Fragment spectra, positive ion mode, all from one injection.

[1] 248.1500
strong (>30%): 72.081 [C4H10N+] 84.045 [C4H6NO+] 86.097 [C5H12N+] 230.139 [C11H20NO4+]
medium (5-30%): 70.066 [C4H8N+] 73.085 85.048 90.948 98.097 [C6H12N+] 118.086 [C5H12NO2+] 119.090 130.065 [C9H8N+] 157.076 158.060 175.087 185.100 231.076 248.148 [C11H22NO5+ precursor]
Result: Ion formula probably C11H22NO5+. A better scan would help confirm this. tR 34 s.

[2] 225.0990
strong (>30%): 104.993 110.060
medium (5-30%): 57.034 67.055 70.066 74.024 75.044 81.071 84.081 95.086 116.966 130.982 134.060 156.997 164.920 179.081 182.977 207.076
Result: Reads as inorganic or metal-containing ion. A better scan would help confirm this. tR 35 s.

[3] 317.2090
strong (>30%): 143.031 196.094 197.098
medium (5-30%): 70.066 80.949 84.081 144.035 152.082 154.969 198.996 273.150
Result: Ion formula probably C15H29N2O5+. A better scan would help confirm this. Much of the strong signal is not assigned to this ion. tR 35 s.

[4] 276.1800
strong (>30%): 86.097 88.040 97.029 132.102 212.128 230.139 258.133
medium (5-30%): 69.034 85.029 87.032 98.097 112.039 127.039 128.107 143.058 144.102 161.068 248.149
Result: Reads as inorganic or metal-containing ion. A better scan would help confirm this. tR 35 s.

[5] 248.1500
strong (>30%): 72.081 [C4H10N+] 73.085 84.045 [C4H6NO+] 118.086 [C5H12NO2+] 119.090 230.139 [C11H20NO4+]
medium (5-30%): 55.055 [C4H7+] 85.048 86.097 [C5H12N+] 98.097 [C6H12N+] 130.050 [C5H8NO3+] 130.065 [C9H8N+] 157.077 175.087 185.100 224.927 231.077 231.105
Result: Ion formula probably C11H22NO5+. A better scan would help confirm this. tR 36 s.

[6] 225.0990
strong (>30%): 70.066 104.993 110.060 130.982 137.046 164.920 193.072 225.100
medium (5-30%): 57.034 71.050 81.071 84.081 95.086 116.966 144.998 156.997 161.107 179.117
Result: Reads as inorganic or metal-containing ion. A better scan would help confirm this. tR 36 s.

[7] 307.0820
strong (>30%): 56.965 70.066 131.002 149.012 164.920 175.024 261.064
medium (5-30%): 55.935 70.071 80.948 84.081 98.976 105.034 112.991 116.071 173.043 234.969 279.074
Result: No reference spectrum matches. Formula: undetermined. By mass alone: 116.071 C5H10NO2+, 84.081 C5H10N+, 70.066 C4H8N+. Possible markers: 70.066 (proline immonium). tR 36 s.

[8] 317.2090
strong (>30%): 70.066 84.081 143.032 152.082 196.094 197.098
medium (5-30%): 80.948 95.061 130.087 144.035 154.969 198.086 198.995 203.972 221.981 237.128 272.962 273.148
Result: Ion formula probably C15H29N2O5+. A better scan would help confirm this. tR 37 s.

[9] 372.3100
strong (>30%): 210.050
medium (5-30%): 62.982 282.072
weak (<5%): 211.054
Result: Ion formula probably C21H42NO4+. A better scan would help confirm this. Much of the strong signal is not assigned to this ion. tR 37 s.

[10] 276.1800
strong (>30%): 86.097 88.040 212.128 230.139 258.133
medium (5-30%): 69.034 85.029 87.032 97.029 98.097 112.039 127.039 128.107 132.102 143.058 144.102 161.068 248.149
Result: Reads as inorganic or metal-containing ion. A better scan would help confirm this. tR 37 s.

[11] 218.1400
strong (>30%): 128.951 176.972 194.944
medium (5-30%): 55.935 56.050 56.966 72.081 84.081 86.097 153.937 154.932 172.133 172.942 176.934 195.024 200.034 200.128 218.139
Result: Ion formula probably C10H20NO4+. A better scan would help confirm this. Much of the strong signal is not assigned to this ion. tR 37 s.

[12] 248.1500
strong (>30%): 72.081 [C4H10N+] 73.085 84.045 [C4H6NO+] 118.086 [C5H12NO2+] 230.139 [C11H20NO4+]
medium (5-30%): 84.081 [C5H10N+] 85.048 86.097 [C5H12N+] 98.097 [C6H12N+] 119.090 142.123 [C8H16NO+] 157.076 185.100 188.127 [C9H18NO3+] 202.144 [C10H20NO3+] 224.927 231.077 248.149 [C11H22NO5+ precursor]
Result: Ion formula probably C11H22NO5+. A better scan would help confirm this. tR 37 s.

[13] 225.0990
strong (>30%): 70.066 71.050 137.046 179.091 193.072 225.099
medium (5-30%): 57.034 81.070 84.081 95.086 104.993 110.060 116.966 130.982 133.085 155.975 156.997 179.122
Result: Reads as inorganic or metal-containing ion. A better scan would help confirm this. tR 38 s.

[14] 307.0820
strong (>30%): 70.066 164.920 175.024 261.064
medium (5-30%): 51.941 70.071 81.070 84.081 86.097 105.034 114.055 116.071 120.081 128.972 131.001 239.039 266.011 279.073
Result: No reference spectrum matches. Formula: undetermined. By mass alone: 120.081 C8H10N+, 116.071 C5H10NO2+, 86.097 C5H12N+, 84.081 C5H10N+, 81.070 C6H9+, 70.066 C4H8N+. Possible markers: 120.081 (phenylalanine immonium), 84.081 (lysine or pipecolate immonium), 70.066 (proline immonium). tR 38 s.

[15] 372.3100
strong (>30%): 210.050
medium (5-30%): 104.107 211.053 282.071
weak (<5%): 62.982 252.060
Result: Ion formula probably C21H42NO4+. A better scan would help confirm this. Much of the strong signal is not assigned to this ion. tR 38 s.

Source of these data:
Sample origin: Papio
Instrument: Q Exactive
Preparation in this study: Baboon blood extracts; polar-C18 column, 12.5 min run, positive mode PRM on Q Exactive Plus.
Material: blood
Method: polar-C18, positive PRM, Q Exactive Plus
Data set: Massive UTEP BB Pos PRM 04192019
Repository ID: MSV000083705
